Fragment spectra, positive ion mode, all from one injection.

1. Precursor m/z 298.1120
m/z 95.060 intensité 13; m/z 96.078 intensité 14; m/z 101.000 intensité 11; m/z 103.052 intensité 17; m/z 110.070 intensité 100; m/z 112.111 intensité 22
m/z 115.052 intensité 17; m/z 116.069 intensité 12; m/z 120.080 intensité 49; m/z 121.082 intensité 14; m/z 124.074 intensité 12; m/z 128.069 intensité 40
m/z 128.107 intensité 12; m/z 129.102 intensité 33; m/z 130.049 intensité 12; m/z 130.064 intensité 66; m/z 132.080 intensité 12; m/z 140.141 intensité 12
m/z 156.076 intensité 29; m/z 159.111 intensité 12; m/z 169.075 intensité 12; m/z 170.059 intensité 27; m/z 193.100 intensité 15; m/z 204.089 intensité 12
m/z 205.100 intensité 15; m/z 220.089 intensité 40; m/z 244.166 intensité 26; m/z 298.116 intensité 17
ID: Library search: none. Formula: undetermined. Low-mass fragments fit 140.141 C9H18N+, 116.069 C5H10NO2+, 112.111 C7H14N+, 95.060 C5H7N2+. Elutes at 2.1 min.

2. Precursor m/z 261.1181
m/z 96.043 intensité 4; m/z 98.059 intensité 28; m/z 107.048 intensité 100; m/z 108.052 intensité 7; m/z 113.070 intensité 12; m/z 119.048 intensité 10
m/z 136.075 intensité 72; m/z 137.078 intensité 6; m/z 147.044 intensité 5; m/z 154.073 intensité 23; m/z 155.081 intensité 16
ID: Fragments: 136.075 C8H10NO+, 107.048 C7H7O+, 98.059 C5H8NO+. [M+H]+ of C14H16N2O3; probably cyclo(tyrosyl-prolyl), O=C1NC(Cc2ccc(O)cc2)C(=O)N2CCCC12 or a near isomer. Class: Carboxylic acids and derivatives. Confidence 0.87. Elutes at 2.4 min.
Ranked candidates for C14H16N2O3 [M+H]+: 0.87 cyclo(tyrosyl-prolyl), O=C1NC(Cc2ccc(O)cc2)C(=O)N2CCCC12 | 0.04 O=C1NC2CCCN(C2=O)C1Cc1ccc(O)cc1 | 0.09 other

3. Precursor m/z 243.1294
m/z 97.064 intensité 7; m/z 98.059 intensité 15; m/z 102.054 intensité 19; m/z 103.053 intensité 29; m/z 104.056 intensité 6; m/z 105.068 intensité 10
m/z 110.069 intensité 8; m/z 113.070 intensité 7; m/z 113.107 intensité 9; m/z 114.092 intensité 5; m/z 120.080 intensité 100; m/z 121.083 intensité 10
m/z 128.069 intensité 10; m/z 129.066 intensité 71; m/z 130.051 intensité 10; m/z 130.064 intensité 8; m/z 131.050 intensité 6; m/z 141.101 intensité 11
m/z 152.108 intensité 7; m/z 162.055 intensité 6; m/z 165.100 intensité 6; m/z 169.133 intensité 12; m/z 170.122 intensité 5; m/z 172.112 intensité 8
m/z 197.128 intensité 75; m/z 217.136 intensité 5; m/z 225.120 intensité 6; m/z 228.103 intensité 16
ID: C11H19N2O4+; most likely C11H18N2O4 as [M+H]+. No structure assigned. A better scan would help confirm this. Confidence 0.82. Elutes at 3.4 min.

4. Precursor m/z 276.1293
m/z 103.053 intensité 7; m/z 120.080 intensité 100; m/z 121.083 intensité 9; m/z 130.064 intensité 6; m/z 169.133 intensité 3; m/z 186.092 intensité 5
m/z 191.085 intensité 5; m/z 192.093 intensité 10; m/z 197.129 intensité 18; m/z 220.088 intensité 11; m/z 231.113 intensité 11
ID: Ion formula probably C14H18N3O3+. A better scan would help confirm this. Confidence 0.56. Elutes at 2.2 min.
Ranked candidates for C14H17N3O3 [M+H]+: 0.39 Cyclo(S-Phe-S-Gln), NC(=O)CCC1NC(=O)C(Cc2ccccc2)NC1=O | 0.61 other

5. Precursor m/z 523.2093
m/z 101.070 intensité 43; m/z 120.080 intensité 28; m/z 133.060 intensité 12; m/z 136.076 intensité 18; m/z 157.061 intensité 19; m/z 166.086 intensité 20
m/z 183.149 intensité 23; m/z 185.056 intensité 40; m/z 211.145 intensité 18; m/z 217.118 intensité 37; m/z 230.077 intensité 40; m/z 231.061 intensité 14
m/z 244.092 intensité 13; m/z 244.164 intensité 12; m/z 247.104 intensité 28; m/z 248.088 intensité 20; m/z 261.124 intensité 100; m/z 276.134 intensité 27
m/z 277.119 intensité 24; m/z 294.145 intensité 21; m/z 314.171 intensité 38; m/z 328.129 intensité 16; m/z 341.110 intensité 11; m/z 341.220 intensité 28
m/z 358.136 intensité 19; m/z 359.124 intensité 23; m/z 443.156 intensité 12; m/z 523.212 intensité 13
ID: C22H31N6O9+; most likely C22H30N6O9 as [M+H]+. No structure assigned. Confidence 0.82. Elutes at 2.4 min.
Ranked candidates for C22H30N6O9 [M+H]+: 0.15 NC(=O)CCC(NC(=O)C(CC(=O)O)NC(=O)C(N)CC(N)=O)C(=O)NC(Cc1ccccc1)C(=O)O (in silico) | 0.85 other

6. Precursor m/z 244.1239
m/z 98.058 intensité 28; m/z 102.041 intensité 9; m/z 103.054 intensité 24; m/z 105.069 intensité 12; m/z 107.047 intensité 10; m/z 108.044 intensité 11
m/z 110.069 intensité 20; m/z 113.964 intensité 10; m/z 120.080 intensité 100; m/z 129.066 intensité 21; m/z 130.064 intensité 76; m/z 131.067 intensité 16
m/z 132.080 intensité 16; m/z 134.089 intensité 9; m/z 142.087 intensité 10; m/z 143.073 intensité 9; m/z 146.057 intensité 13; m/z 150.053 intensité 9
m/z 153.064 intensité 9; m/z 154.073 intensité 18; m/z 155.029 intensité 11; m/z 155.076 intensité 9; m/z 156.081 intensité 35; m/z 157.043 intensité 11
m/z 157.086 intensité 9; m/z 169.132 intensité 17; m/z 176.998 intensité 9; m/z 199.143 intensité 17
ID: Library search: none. Formula: undetermined. Elutes at 2.4 min.

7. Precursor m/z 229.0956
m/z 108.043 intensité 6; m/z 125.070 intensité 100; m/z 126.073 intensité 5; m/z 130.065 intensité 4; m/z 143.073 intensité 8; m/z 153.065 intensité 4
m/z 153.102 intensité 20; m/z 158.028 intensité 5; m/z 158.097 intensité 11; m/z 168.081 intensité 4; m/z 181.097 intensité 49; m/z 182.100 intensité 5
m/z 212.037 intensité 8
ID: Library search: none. Tentative formulas, best first: C13H13N2O2+ (78% of fragment height). If C13H13N2O2+: main product ions: 158.097 C11H12N+, 125.070 C6H9N2O+, 108.043 C6H6NO+. Elutes at 3.3 min.

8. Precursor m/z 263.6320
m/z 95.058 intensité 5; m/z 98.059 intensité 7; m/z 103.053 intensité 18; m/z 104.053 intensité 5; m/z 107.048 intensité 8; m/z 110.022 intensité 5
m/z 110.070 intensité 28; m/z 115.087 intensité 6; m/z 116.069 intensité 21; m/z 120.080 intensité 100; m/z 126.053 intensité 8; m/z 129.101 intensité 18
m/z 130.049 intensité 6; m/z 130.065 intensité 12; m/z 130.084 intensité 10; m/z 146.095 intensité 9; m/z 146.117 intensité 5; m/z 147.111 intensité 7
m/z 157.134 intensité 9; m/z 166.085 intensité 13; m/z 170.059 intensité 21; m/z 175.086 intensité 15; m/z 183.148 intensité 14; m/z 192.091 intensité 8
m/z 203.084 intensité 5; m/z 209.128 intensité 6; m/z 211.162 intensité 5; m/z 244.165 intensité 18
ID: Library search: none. Formula: undetermined. Elutes at 3.4 min.

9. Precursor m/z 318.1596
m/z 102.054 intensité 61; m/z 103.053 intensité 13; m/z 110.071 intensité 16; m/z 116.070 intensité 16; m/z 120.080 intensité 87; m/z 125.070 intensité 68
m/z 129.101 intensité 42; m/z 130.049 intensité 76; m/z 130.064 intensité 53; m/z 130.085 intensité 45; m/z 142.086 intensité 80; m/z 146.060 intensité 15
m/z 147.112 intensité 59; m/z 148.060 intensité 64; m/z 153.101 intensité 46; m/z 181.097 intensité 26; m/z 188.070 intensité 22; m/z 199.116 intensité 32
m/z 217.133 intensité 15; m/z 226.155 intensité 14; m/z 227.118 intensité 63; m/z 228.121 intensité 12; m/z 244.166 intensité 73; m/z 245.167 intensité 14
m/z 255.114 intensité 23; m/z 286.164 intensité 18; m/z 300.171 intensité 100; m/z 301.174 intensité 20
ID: Ion formula probably C13H24N3O6+. Confidence 0.52. Elutes at 3.2 min.

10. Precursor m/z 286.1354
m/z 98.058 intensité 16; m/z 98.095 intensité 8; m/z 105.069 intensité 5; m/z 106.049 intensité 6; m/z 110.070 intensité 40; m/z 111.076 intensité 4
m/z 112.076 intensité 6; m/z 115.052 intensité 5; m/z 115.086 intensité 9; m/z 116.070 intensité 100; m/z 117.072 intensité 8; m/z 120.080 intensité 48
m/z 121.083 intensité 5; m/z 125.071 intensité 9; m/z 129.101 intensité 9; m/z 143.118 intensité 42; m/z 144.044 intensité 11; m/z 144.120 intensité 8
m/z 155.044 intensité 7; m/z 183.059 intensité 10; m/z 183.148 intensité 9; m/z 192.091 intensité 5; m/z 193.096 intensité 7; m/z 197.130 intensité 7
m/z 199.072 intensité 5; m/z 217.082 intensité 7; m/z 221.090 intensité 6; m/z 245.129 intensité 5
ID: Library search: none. Formula: undetermined. Low-mass fragments fit 116.070 C5H10NO2+, 115.086 C5H11N2O+, 98.095 C6H12N+. Elutes at 2.3 min.

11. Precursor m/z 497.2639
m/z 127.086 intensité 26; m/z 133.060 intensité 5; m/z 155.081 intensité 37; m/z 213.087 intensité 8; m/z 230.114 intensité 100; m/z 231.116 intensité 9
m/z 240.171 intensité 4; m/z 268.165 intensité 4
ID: [M+H]+ of C22H36N6O7; a weak lead is CCC(C)C(NC(=O)C1CCCN1C(=O)CN)C(=O)N1CCCC1C(=O)NC(CC(N)=O)C(=O)O or something close to it. Class: Polypeptides. Confidence 0.52. Elutes at 3.3 min.
Ranked candidates for C22H36N6O7 [M+H]+: 0.30 CCC(C)C(NC(=O)C1CCCN1C(=O)CN)C(=O)N1CCCC1C(=O)NC(CC(N)=O)C(=O)O | 0.10 CC(C)CC(NC(=O)C1CCCN1C(=O)CN)C(=O)N1CCCC1C(=O)NC(CC(N)=O)C(=O)O (in silico) | 0.60 other

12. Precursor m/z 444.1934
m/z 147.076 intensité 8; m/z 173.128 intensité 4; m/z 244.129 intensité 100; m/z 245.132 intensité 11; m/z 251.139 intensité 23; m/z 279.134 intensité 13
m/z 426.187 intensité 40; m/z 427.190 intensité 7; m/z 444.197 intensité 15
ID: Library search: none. Tentative formulas, best first: C23H30N3O4S+ (96% of fragment height); C19H30N3O9+ (89% of fragment height). Elutes at 2.4 min.

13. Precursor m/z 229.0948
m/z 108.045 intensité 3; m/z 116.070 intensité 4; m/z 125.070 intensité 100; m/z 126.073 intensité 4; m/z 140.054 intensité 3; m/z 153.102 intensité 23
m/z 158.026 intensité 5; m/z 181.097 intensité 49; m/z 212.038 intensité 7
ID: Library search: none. Tentative formulas, best first: C13H13N2O2+ (65% of fragment height). Elutes at 2.7 min.

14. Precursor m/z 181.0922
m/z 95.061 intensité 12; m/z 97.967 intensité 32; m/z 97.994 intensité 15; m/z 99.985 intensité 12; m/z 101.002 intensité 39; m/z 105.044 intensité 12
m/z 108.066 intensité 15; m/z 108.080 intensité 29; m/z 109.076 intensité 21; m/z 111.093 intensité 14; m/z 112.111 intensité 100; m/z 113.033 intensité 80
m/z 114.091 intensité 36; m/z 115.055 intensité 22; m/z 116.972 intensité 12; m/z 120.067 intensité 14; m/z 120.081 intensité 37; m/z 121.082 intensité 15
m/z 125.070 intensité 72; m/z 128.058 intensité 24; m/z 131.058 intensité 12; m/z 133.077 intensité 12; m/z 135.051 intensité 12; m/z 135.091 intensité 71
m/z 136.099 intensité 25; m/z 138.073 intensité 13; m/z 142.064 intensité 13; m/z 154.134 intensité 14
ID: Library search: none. Formula: undetermined. Precursor loses C2H6O to 135.051. Low-mass fragments fit 112.111 C7H14N+. Elutes at 3.4 min.

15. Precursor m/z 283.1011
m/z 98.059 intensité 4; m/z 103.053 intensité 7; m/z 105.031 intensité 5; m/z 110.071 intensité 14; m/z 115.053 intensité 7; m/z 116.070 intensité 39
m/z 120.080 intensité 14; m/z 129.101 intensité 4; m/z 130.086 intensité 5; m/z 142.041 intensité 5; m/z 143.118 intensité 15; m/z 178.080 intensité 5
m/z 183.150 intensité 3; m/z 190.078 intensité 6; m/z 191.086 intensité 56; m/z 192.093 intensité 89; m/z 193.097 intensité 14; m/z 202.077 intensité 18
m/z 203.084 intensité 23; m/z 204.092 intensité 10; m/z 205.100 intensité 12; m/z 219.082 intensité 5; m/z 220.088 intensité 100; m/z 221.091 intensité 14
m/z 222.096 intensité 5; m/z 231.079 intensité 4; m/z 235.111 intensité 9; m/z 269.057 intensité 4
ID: The ion is C14H16N2NaO3+. This ion alone may not settle the call. Elutes at 2.4 min.

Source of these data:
Sample origin: Photorhabdus or Xenorhabdus
MS platform: impact
Preparation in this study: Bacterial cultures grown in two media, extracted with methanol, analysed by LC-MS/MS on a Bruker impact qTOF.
Extract: methanol
Material: bacterial culture extract
Method: Bruker impact qTOF LC-MS/MS
Data set: PhotoXeno Thai screen
